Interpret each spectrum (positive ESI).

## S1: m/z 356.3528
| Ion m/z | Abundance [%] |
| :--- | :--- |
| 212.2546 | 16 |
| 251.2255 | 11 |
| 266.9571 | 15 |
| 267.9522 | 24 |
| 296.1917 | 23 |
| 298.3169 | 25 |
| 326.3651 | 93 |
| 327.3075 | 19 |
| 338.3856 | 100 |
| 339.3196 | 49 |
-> Tentative composition C22H46NO2+. Observed at 2535 s.

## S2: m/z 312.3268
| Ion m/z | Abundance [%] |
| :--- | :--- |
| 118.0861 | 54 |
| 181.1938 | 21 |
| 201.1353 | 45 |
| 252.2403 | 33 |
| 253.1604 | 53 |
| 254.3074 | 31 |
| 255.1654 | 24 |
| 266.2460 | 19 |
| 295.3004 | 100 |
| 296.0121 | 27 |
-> Tentative composition C20H42NO+. A better scan would help confirm this. Observed at 2552 s.

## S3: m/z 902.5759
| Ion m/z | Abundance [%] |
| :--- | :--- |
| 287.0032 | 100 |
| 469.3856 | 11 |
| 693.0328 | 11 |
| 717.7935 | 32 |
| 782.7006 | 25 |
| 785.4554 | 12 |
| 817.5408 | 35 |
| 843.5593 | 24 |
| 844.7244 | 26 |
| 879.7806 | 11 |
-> Tentative composition C47H85NO13P+. Another ion of the same compound would help confirm this. Observed at 2604 s.

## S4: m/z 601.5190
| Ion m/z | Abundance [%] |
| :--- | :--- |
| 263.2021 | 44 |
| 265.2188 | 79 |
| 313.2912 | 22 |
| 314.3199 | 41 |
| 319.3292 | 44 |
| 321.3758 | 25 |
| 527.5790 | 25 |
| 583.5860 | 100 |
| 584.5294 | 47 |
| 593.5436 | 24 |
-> Tentative composition C39H69O4+. A better scan would help confirm this. Much of the strong signal is not assigned to this ion. Observed at 2596 s.

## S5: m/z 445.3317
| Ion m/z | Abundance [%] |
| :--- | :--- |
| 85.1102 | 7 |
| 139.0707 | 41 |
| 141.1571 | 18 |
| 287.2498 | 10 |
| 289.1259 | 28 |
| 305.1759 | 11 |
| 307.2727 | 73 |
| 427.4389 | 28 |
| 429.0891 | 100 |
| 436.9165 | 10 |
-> Tentative composition C28H45O4+. A better scan would help confirm this. Much of the strong signal is not assigned to this ion. Observed at 2600 s.

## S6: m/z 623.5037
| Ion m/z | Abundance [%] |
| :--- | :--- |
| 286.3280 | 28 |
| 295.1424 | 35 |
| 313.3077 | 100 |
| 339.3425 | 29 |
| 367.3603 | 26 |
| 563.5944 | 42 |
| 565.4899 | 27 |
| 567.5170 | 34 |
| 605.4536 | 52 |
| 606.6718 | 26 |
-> The ion is C41H67O4+. A better scan would help confirm this. Much of the strong signal is not assigned to this ion. Observed at 2595 s.

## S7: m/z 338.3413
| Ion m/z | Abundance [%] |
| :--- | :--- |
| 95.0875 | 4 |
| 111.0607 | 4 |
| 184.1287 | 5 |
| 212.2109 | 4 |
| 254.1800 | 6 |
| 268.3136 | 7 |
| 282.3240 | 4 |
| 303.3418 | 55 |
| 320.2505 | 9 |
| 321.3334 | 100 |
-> The ion is C22H44NO+. A better scan would help confirm this. Much of the strong signal is not assigned to this ion. Observed at 2590 s.

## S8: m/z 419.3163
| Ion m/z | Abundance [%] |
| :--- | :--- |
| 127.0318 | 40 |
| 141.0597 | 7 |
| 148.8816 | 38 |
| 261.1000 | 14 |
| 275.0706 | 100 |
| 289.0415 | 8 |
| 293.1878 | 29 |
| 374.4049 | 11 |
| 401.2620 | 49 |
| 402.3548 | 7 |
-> Tentative composition C26H43O4+. A better scan would help confirm this. Much of the strong signal is not assigned to this ion. Observed at 2536 s.

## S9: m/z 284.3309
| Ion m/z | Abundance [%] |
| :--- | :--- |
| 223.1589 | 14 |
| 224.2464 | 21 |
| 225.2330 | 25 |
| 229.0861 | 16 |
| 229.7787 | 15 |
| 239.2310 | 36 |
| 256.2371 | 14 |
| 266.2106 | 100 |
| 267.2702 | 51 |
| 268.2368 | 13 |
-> Tentative composition C19H42N+. Much of the strong signal is not assigned to this ion. Observed at 2613 s.

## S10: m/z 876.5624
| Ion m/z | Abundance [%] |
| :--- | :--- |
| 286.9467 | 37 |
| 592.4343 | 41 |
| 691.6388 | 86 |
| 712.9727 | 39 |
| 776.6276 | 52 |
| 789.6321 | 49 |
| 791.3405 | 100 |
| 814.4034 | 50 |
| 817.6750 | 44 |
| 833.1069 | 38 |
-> Tentative composition C45H83NO13P+. Another ion of the same compound would help confirm this. Much of the strong signal is not assigned to this ion. Observed at 2553 s.

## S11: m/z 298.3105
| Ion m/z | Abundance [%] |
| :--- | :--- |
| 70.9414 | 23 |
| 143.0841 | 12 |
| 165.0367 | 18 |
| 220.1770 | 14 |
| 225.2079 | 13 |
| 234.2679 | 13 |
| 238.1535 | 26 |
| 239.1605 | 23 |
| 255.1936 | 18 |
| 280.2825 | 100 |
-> The ion is C19H40NO+. Observed at 2572 s.

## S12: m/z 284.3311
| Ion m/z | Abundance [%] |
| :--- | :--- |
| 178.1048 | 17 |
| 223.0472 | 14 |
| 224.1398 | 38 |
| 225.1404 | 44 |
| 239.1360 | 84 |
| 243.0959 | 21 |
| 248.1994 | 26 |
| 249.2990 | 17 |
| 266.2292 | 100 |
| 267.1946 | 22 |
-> Tentative composition C19H42N+. Observed at 2543 s.

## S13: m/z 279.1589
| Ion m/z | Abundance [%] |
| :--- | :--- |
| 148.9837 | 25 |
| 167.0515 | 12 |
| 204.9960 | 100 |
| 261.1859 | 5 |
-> The ion is C16H23O4+. A better scan would help confirm this. Much of the strong signal is not assigned to this ion. Observed at 2544 s.

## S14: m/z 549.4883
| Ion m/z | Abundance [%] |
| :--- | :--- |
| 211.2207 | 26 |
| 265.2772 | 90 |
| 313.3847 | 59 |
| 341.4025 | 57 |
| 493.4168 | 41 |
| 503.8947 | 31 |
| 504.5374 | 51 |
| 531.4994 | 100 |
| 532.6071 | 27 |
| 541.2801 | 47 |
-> The ion is C35H65O4+. A better scan would help confirm this. Much of the strong signal is not assigned to this ion. Observed at 2534 s.

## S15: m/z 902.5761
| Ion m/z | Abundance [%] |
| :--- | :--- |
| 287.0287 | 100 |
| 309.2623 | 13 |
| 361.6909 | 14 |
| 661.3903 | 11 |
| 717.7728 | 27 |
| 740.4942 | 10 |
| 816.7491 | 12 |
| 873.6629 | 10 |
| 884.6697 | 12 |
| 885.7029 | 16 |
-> Tentative composition C47H85NO13P+. Another ion of the same compound would help confirm this. Observed at 2541 s.

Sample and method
Organism: Homo sapiens
Mass spectrometer: LTQ Orbitrap Velos
Material: primary lung fibroblasts
Time: 12 h
Method: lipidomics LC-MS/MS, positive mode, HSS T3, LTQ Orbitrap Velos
Treatment: icMERS-CoV infection
Study: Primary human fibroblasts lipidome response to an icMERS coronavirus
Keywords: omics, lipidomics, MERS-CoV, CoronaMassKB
